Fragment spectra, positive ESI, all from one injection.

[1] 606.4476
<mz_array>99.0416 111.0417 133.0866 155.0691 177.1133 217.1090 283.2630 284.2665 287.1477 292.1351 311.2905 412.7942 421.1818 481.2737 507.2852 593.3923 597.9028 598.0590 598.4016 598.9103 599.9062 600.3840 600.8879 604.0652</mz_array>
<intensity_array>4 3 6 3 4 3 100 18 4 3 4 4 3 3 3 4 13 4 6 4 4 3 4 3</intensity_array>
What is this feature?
Tentative composition C30H65NNaO9+. This ion alone may not settle the call. (p = 0.83). Elutes at 7.3 min.
Peak formulas, by exact mass: 283.2630 C18H35O2+; 133.0866 C6H13O3+

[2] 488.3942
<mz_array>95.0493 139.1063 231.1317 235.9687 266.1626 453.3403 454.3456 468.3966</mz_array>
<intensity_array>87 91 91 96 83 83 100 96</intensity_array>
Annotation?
Tentative composition C27H54NO6+. Elutes at 7.0 min.

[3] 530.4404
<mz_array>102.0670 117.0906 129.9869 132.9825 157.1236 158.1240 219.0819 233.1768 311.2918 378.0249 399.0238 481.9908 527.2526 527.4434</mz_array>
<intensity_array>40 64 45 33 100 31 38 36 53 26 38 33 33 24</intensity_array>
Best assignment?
Tentative composition C30H60NO6+. Elutes at 8.0 min.

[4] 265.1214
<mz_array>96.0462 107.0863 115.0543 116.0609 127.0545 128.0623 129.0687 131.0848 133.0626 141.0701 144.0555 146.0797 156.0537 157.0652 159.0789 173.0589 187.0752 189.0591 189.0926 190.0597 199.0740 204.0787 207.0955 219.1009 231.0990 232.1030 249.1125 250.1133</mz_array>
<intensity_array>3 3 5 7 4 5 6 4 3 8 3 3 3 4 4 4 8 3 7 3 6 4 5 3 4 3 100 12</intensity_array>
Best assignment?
Likely metal adduct ion. (p = 0.53). Elutes at 2.7 min.

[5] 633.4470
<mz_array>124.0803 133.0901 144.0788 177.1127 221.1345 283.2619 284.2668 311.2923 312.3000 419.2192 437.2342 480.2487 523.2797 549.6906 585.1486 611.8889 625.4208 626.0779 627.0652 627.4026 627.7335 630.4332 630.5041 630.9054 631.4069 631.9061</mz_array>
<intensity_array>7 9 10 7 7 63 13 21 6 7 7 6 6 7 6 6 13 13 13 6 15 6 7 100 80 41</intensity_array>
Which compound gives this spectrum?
Tentative composition C32H66NaO10+. This ion alone may not settle the call. Elutes at 7.3 min.

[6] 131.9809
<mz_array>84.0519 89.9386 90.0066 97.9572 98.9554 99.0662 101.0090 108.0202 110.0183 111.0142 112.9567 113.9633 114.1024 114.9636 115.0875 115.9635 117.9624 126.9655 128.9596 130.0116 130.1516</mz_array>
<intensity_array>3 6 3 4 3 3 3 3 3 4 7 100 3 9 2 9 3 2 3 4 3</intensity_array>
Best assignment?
Likely inorganic or metal-containing ion. This scan alone may not settle the call. (p = 0.63). Elutes at 10.0 min.

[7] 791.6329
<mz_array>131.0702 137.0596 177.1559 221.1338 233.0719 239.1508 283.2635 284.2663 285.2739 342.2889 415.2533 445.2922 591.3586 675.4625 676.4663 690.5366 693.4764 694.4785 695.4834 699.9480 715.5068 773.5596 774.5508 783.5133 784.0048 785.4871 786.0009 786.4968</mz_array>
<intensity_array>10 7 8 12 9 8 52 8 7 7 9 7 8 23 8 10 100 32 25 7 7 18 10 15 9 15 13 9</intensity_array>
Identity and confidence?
Tentative composition C44H89NO8P+. What was isolated is the M+1 isotope of that ion. Elutes at 6.7 min.

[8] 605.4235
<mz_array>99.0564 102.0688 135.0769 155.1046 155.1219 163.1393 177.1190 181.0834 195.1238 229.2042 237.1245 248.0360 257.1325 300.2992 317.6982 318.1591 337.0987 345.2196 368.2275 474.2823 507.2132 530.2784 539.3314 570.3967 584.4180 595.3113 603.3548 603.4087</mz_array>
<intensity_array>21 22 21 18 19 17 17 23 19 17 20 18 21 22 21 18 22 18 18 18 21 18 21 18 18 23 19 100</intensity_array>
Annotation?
Tentative composition C30H62NaO10+. This ion alone may not settle the call. Elutes at 6.0 min.

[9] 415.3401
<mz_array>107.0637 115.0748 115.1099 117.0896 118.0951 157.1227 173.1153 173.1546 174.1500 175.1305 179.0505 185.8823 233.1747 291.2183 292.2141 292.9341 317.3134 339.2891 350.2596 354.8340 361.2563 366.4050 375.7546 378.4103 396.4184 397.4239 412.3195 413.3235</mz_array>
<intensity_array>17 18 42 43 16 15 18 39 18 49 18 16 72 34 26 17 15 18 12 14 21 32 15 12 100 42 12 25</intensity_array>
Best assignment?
Tentative composition C24H47O5+. This ion alone may not settle the call. Elutes at 7.7 min.

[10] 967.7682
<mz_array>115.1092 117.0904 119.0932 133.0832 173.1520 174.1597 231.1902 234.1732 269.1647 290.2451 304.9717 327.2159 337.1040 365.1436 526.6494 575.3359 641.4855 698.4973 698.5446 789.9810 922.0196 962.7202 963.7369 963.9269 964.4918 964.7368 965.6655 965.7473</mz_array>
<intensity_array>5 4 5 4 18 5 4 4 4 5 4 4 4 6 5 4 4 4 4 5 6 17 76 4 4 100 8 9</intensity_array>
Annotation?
Tentative composition C62H104NaO6+. This ion alone may not settle the call. Elutes at 8.1 min.

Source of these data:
Organism or sample type: Homo sapiens
Acquired on: maXis
Material: skin swab
Data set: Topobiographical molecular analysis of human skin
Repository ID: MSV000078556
